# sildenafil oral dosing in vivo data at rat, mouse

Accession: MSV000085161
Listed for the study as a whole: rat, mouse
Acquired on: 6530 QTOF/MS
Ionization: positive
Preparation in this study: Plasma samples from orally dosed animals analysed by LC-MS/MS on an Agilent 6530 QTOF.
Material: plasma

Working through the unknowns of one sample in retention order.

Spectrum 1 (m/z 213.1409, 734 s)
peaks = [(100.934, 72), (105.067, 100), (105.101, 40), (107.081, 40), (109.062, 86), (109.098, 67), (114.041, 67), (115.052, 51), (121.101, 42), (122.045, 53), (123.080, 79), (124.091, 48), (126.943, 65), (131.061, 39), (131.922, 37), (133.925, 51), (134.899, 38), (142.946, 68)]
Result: By mass alone: 131.061 C8H7N2+, 121.101 C9H13+.

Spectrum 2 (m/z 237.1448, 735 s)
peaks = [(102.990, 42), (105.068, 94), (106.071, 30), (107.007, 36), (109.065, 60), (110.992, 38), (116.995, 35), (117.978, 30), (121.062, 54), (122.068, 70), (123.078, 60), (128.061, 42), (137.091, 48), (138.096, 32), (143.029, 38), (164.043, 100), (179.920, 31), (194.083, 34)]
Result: Unassigned.

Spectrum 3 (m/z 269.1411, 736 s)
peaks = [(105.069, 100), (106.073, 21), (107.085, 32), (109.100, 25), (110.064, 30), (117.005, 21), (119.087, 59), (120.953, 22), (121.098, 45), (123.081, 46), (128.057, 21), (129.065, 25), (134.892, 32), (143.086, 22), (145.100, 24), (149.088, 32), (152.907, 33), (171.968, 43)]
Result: By mass alone: 107.085 C8H11+.

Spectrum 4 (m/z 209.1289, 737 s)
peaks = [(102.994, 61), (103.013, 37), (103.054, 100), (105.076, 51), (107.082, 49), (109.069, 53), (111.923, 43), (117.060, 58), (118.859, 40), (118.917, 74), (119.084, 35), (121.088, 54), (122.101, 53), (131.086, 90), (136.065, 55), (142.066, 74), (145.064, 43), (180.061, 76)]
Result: Tentative composition C11H17N2O2+. Much of the strong signal is not assigned to this ion.

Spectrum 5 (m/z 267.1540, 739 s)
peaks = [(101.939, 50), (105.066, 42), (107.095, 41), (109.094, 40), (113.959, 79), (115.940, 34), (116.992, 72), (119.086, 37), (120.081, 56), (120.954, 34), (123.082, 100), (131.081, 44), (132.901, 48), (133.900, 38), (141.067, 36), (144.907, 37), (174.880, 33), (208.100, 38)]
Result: By mass alone: 120.081 C8H10N+, 119.086 C9H11+.

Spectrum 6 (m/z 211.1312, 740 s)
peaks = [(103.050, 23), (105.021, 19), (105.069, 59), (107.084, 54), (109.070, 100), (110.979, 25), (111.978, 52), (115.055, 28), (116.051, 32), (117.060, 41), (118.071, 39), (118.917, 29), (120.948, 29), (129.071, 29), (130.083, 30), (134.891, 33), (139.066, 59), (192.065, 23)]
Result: Unknown.

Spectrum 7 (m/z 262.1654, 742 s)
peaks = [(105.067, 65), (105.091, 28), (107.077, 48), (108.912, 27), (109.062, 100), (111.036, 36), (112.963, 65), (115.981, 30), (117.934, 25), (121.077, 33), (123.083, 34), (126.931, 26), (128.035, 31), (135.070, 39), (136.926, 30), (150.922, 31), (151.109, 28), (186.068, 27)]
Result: By mass alone: 105.091 C5H13O2+.

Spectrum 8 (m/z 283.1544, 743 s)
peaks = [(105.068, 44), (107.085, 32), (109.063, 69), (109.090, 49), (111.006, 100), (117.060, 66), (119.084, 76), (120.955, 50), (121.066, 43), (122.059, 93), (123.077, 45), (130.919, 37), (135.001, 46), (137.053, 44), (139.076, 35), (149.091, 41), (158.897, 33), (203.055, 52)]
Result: The ion is C15H23O5+. A better scan would help confirm this. Much of the strong signal is not assigned to this ion.

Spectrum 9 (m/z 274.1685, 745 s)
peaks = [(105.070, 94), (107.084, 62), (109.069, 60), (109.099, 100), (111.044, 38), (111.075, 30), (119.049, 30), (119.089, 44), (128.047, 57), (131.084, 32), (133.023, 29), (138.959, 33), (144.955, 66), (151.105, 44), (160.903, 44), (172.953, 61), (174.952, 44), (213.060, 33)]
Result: Unknown.

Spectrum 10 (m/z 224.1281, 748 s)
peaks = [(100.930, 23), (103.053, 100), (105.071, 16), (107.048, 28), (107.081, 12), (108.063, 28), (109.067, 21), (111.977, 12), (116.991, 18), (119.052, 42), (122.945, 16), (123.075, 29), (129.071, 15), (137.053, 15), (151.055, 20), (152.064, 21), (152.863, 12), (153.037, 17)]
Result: Tentative composition C12H18NO3+. Much of the strong signal is not assigned to this ion.

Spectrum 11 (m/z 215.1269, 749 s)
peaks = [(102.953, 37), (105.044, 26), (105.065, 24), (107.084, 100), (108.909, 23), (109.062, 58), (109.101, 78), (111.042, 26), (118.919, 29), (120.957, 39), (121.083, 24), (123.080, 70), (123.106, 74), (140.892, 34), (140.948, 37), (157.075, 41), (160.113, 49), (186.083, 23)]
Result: By mass alone: 109.101 C8H13+.

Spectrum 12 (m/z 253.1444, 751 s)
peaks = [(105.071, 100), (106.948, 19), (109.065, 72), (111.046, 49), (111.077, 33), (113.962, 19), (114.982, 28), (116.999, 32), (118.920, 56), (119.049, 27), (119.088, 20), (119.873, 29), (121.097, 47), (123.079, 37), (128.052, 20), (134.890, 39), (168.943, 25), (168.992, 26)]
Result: Tentative composition C14H21O4+. This spectrum alone may not be enough to confirm it. Much of the strong signal is not assigned to this ion.

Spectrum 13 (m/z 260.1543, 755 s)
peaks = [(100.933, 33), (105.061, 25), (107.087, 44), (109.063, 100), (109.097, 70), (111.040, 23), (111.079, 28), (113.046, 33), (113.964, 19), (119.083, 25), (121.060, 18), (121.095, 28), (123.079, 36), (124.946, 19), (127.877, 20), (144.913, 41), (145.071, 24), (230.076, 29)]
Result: Not annotated.

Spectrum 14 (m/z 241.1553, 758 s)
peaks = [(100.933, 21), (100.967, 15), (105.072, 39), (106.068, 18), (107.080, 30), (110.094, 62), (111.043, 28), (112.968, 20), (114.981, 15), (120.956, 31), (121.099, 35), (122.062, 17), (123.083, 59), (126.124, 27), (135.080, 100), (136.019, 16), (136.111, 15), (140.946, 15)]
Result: Tentative composition C12H21N2O3+. A better scan would help confirm this. Much of the strong signal is not assigned to this ion.

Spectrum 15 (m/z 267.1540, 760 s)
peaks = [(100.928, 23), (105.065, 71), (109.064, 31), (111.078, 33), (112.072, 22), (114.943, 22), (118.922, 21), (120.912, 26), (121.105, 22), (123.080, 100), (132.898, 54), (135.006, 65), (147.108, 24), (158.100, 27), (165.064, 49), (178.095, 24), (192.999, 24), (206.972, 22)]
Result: By mass alone: 105.065 C3H9N2O2+.
